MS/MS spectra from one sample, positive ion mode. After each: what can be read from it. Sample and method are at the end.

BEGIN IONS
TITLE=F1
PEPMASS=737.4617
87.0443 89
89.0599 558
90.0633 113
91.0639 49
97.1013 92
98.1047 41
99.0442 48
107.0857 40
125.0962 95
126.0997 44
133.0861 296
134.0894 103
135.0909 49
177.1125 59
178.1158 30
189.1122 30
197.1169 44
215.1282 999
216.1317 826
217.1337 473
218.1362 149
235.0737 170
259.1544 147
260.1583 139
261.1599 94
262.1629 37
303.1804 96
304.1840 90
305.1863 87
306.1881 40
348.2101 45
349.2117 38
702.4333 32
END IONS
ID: Small ions: 125.0962 C8H13O+, 97.1013 C7H13+, 89.0599 C4H9O2+, 87.0443 C4H7O2+. Commonly read as 89.0599 (polyethylene glycol unit), though other structures fit. It comes off at 7.0 min.

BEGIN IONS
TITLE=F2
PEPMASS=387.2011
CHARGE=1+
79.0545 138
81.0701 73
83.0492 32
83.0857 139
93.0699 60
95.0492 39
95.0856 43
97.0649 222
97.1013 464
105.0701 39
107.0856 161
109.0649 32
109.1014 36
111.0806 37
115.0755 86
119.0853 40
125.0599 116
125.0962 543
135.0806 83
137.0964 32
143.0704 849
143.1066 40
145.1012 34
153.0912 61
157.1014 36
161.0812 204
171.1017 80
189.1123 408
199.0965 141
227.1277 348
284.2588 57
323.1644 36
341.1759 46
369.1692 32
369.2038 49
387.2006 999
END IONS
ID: Tentative composition C19H31O8+. A better scan would help confirm this. Confidence 0.78. It comes off at 7.0 min.
Peak assignments: 387.2006: C19H31O8+ (precursor); 227.1277: C12H19O4+; 199.0965: C10H15O4+; 189.1123: C9H17O4+; 171.1017: C9H15O3+; 161.0812: C7H13O4+; 157.1014: C12H13+; 153.0912: C9H13O2+; 145.1012: C11H13+; 143.1066: C8H15O2+; 143.0704: C7H11O3+; 135.0806: C9H11O+; 125.0962: C8H13O+; 125.0599: C7H9O2+; 119.0853: C9H11+; 115.0755: C6H11O2+; 111.0806: C7H11O+; 109.1014: C8H13+; 107.0856: C8H11+; 105.0701: C8H9+; 97.1013: C7H13+; 97.0649: C6H9O+; 95.0856: C7H11+; 95.0492: C6H7O+; 93.0699: C7H9+; 83.0857: C6H11+; 81.0701: C6H9+; 79.0545: C6H7+

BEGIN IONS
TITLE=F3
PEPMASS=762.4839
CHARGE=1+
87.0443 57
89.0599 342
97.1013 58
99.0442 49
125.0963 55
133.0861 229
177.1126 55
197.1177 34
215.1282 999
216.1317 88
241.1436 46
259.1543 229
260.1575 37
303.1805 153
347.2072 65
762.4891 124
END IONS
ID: Ion C35H72NO16+, likely [M+NH4]+ of C35H68O16; structure open. Confidence 0.75. It comes off at 7.0 min.
Peak assignments: 762.4891: C35H72NO16+ (precursor); 347.2072: C17H31O7+; 303.1805: C15H27O6+; 259.1543: C13H23O5+; 241.1436: C13H21O4+; 215.1282: C11H19O4+; 177.1126: C8H17O4+; 125.0963: C8H13O+; 99.0442: C5H7O2+; 97.1013: C7H13+; 89.0599: C4H9O2+; 87.0443: C4H7O2+

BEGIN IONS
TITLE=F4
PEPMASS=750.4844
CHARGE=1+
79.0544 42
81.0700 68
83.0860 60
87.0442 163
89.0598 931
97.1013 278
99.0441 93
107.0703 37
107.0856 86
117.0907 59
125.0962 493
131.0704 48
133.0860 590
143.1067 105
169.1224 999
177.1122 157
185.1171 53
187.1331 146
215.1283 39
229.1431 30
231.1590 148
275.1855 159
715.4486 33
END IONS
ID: Ion C34H72NO16+, likely [M+NH4]+ of C34H68O16; structure open. Confidence 0.88. It comes off at 6.8 min.
Peak assignments: 275.1855: C14H27O5+; 231.1590: C12H23O4+; 187.1331: C10H19O3+; 185.1171: C10H17O3+; 177.1122: C8H17O4+; 169.1224: C10H17O2+; 143.1067: C8H15O2+; 131.0704: C6H11O3+; 125.0962: C8H13O+; 117.0907: C6H13O2+; 107.0856: C8H11+; 99.0441: C5H7O2+; 97.1013: C7H13+; 89.0598: C4H9O2+; 87.0442: C4H7O2+; 83.0860: C6H11+; 81.0700: C6H9+; 79.0544: C6H7+

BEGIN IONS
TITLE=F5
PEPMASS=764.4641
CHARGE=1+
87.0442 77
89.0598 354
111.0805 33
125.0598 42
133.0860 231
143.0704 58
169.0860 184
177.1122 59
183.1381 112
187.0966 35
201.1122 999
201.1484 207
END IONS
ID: Ion C34H70NO17+, likely [M+NH4]+ of C34H66O17; structure open. Confidence 0.81. It comes off at 7.1 min.
Peak assignments: 201.1484: C11H21O3+; 201.1122: C10H17O4+; 183.1381: C11H19O2+; 177.1122: C8H17O4+; 169.0860: C9H13O3+; 143.0704: C7H11O3+; 125.0598: C7H9O2+; 89.0598: C4H9O2+; 87.0442: C4H7O2+
Ranked candidates for C34H66O17 [M+NH4]+: 0.12 COC(=O)CCCCCC(=O)OCCOCCOCCOCCOCCOCCOCCOCCOCCOCCOCCOCCOCCO (in silico); 0.04 O=C(O)CCCCCCC(=O)OCCOCCOCCOCCOCCOCCOCCOCCOCCOCCOCCOCCOCCO (in silico); 0.84 none of these

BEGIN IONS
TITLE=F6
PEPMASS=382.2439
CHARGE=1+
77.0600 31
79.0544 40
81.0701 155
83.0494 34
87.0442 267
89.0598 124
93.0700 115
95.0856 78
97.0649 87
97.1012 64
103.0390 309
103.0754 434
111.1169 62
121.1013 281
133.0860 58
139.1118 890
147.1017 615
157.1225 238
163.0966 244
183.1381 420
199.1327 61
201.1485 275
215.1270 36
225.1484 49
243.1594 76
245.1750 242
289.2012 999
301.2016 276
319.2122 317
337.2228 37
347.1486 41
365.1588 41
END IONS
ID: Ion C17H36NO8+, likely [M+NH4]+ of C17H32O8; structure open. Confidence 0.88. It comes off at 6.8 min.
Peak assignments: 319.2122: C16H31O6+ (loss of CH5NO2); 301.2016: C16H29O5+ (loss of CH7NO3); 289.2012: C15H29O5+ (loss of C2H7NO3); 245.1750: C13H25O4+; 201.1485: C11H21O3+; 199.1327: C11H19O3+; 183.1381: C11H19O2+; 163.0966: C7H15O4+; 157.1225: C9H17O2+; 147.1017: C7H15O3+; 139.1118: C9H15O+; 121.1013: C9H13+; 111.1169: C8H15+; 103.0754: C5H11O2+; 103.0390: C4H7O3+; 97.1012: C7H13+; 97.0649: C6H9O+; 95.0856: C7H11+; 93.0700: C7H9+; 89.0598: C4H9O2+; 87.0442: C4H7O2+; 81.0701: C6H9+

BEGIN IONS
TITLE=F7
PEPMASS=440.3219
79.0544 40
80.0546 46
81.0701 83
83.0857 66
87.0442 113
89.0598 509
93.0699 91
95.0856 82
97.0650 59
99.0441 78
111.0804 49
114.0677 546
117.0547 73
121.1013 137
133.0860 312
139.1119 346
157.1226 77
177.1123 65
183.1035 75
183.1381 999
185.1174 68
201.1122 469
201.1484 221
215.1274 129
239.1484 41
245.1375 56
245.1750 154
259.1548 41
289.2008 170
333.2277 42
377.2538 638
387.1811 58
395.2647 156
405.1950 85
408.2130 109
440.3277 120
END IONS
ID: Ion C21H46NO8+, likely [M+NH4]+ of C21H42O8; structure open. Confidence 0.87. It comes off at 6.7 min.
Peak assignments: 395.2647: C19H39O8+ (loss of C2H7N); 377.2538: C19H37O7+ (loss of C2H9NO); 239.1484: C10H23O6+; 215.1274: C11H19O4+; 201.1484: C11H21O3+; 201.1122: C10H17O4+; 185.1174: C10H17O3+; 183.1381: C11H19O2+; 177.1123: C8H17O4+; 157.1226: C9H17O2+; 139.1119: C9H15O+; 121.1013: C9H13+; 117.0547: C5H9O3+; 111.0804: C7H11O+; 99.0441: C5H7O2+; 97.0650: C6H9O+; 95.0856: C7H11+; 93.0699: C7H9+; 89.0598: C4H9O2+; 87.0442: C4H7O2+; 83.0857: C6H11+; 81.0701: C6H9+

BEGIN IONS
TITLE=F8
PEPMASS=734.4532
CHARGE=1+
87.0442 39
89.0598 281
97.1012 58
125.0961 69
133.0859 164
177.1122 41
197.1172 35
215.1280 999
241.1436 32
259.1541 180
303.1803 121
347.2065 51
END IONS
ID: Ion C33H68NO16+, likely [M+NH4]+ of C33H64O16; structure open. Confidence 0.87. It comes off at 7.0 min.
Peak assignments: 347.2065: C17H31O7+; 303.1803: C15H27O6+; 259.1541: C13H23O5+; 215.1280: C11H19O4+; 177.1122: C8H17O4+; 125.0961: C8H13O+; 97.1012: C7H13+; 89.0598: C4H9O2+

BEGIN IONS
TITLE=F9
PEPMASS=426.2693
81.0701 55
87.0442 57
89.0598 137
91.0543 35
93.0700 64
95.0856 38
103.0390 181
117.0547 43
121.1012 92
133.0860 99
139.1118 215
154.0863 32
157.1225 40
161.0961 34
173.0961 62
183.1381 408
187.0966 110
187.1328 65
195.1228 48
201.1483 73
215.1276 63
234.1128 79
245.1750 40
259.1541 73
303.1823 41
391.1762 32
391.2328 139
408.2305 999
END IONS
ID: Ion C19H40NO9+, likely [M+NH4]+ of C19H36O9; structure open. A better scan would help confirm this. Confidence 0.81. It comes off at 6.8 min.
Peak assignments: 391.2328: C19H35O8+ (loss of H2O + NH3); 234.1128: C13H16NO3+; 215.1276: C11H19O4+; 201.1483: C11H21O3+; 195.1228: C8H19O5+; 187.1328: C10H19O3+; 187.0966: C9H15O4+; 183.1381: C11H19O2+; 173.0961: C12H13O+; 157.1225: C9H17O2+; 139.1118: C9H15O+; 121.1012: C9H13+; 117.0547: C5H9O3+; 103.0390: C4H7O3+; 93.0700: C7H9+; 89.0598: C4H9O2+; 87.0442: C4H7O2+; 81.0701: C6H9+

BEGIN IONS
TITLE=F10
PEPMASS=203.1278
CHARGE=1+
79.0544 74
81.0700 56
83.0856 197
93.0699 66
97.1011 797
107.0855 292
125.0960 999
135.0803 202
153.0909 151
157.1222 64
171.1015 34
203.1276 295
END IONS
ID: Tentatively COC(=O)CCCCCCCC(=O)O or a related isomer (C10H18O4, [M+H]+). Confidence 0.52. It comes off at 7.1 min.
Peak assignments: 203.1276: C10H19O4+ (precursor); 157.1222: C9H17O2+ (loss of CH2O2); 153.0909: C9H13O2+ (loss of CH6O2); 135.0803: C9H11O+ (loss of CH8O3); 125.0960: C8H13O+ (loss of C2H6O3); 107.0855: C8H11+ (loss of C2H8O4); 97.1011: C7H13+; 93.0699: C7H9+; 83.0856: C6H11+; 81.0700: C6H9+; 79.0544: C6H7+
Ranked candidates for C10H18O4 [M+H]+: 0.39 COC(=O)CCCCCCCC(=O)O; 0.09 Sebacic acid, O=C(O)CCCCCCCCC(=O)O; 0.52 none of these

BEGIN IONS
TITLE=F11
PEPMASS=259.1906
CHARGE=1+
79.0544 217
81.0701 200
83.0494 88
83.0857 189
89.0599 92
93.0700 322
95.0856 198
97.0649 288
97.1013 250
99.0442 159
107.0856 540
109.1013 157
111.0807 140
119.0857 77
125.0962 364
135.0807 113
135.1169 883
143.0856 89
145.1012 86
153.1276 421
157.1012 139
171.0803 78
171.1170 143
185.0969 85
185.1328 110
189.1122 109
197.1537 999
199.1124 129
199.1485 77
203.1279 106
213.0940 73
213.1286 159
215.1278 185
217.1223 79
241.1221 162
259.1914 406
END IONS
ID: Ion C14H27O4+, likely [M+H]+ of C14H26O4; structure open. Confidence 0.79. It comes off at 7.1 min.
Peak assignments: 259.1914: C14H27O4+ (precursor); 215.1278: C11H19O4+ (loss of C3H8); 203.1279: C10H19O4+ (loss of C4H8); 197.1537: C12H21O2+ (loss of C2H6O2); 189.1122: C9H17O4+ (loss of C5H10); 171.1170: C13H15+ (loss of CH12O4); 157.1012: C12H13+; 153.1276: C10H17O+; 145.1012: C11H13+; 143.0856: C11H11+; 135.1169: C10H15+; 135.0807: C9H11O+; 125.0962: C8H13O+; 119.0857: C9H11+; 111.0807: C7H11O+; 109.1013: C8H13+; 107.0856: C8H11+; 99.0442: C5H7O2+; 97.1013: C7H13+; 97.0649: C6H9O+; 95.0856: C7H11+; 93.0700: C7H9+; 83.0857: C6H11+; 83.0494: C5H7O+; 81.0701: C6H9+; 79.0544: C6H7+
Ranked candidates for C14H26O4 [M+H]+: 0.13 C=CCCCCCCCC(=O)OCCOCCO (in silico); 0.87 none of these

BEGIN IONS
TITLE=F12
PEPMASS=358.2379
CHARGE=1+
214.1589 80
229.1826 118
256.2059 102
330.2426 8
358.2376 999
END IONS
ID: Tentative composition C22H32NO3+. Confidence 0.82. It comes off at 7.1 min.
Peak assignments: 358.2376: C22H32NO3+ (precursor); 330.2426: C21H32NO2+ (loss of CO); 256.2059: C18H26N+; 229.1826: C16H23N+•; 214.1589: C15H20N+

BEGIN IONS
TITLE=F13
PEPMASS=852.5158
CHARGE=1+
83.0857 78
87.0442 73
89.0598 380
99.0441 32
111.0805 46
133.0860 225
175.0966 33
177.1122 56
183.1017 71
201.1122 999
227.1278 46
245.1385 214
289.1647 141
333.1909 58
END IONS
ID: Ion C38H78NO19+, likely [M+NH4]+ of C38H74O19; structure open. Confidence 0.70. It comes off at 6.7 min.
Peak assignments: 333.1909: C16H29O7+; 289.1647: C14H25O6+; 245.1385: C12H21O5+; 227.1278: C12H19O4+; 201.1122: C10H17O4+; 183.1017: C10H15O3+; 177.1122: C8H17O4+; 111.0805: C7H11O+; 89.0598: C4H9O2+; 87.0442: C4H7O2+; 83.0857: C6H11+
Ranked candidates for C38H74O19 [M+NH4]+: 0.16 O=C(O)CCCCCCC(=O)OCCOCCOCCOCCOCCOCCOCCOCCOCCOCCOCCOCCOCCOCCOCCO (in silico); 0.84 none of these

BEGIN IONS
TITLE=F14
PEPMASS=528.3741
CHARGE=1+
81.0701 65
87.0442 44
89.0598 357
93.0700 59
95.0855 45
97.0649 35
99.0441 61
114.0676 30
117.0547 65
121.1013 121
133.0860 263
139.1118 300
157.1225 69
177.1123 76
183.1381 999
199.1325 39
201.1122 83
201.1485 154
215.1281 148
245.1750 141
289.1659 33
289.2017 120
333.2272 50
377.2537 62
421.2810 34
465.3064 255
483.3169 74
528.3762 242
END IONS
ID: Ion C25H54NO10+, likely [M+NH4]+ of C25H50O10; structure open. Confidence 0.87. It comes off at 6.9 min.
Peak assignments: 528.3762: C25H54NO10+ (precursor); 483.3169: C23H47O10+ (loss of C2H7N); 465.3064: C23H45O9+ (loss of C2H9NO); 289.2017: C15H29O5+; 245.1750: C13H25O4+; 215.1281: C11H19O4+; 201.1485: C11H21O3+; 201.1122: C10H17O4+; 183.1381: C11H19O2+; 177.1123: C8H17O4+; 157.1225: C9H17O2+; 139.1118: C9H15O+; 121.1013: C9H13+; 117.0547: C5H9O3+; 99.0441: C5H7O2+; 95.0855: C7H11+; 93.0700: C7H9+; 89.0598: C4H9O2+; 87.0442: C4H7O2+; 81.0701: C6H9+

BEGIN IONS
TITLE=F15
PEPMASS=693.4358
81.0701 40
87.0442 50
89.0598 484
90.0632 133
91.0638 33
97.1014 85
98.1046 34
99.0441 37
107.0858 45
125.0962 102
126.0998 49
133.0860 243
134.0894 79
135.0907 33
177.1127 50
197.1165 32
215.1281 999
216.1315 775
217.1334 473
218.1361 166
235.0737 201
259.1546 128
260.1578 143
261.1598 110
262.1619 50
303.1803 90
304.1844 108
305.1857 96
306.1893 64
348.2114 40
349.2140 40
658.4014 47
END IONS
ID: Small ions: 125.0962 C8H13O+, 97.1014 C7H13+, 89.0598 C4H9O2+. Commonly read as 89.0598 (polyethylene glycol unit), though other structures fit. It comes off at 6.9 min.

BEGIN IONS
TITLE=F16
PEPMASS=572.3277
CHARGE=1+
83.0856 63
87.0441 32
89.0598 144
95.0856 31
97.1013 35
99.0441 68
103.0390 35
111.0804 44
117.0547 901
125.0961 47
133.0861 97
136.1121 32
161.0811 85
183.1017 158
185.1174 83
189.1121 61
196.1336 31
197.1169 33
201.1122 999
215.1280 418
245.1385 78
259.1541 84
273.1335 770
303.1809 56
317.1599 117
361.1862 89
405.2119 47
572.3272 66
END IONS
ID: Ion C25H50NO13+, likely [M+NH4]+ of C25H46O13; structure open. A better scan would help confirm this. Confidence 0.83. It comes off at 6.9 min.
Peak assignments: 572.3272: C25H50NO13+ (precursor); 303.1809: C15H27O6+; 273.1335: C13H21O6+; 259.1541: C13H23O5+; 245.1385: C12H21O5+; 215.1280: C11H19O4+; 201.1122: C10H17O4+; 189.1121: C9H17O4+; 185.1174: C10H17O3+; 183.1017: C10H15O3+; 161.0811: C7H13O4+; 125.0961: C8H13O+; 117.0547: C5H9O3+; 111.0804: C7H11O+; 99.0441: C5H7O2+; 89.0598: C4H9O2+; 83.0856: C6H11+

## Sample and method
Source given for the study: environmental samples
Instrument: Q Exactive
Preparation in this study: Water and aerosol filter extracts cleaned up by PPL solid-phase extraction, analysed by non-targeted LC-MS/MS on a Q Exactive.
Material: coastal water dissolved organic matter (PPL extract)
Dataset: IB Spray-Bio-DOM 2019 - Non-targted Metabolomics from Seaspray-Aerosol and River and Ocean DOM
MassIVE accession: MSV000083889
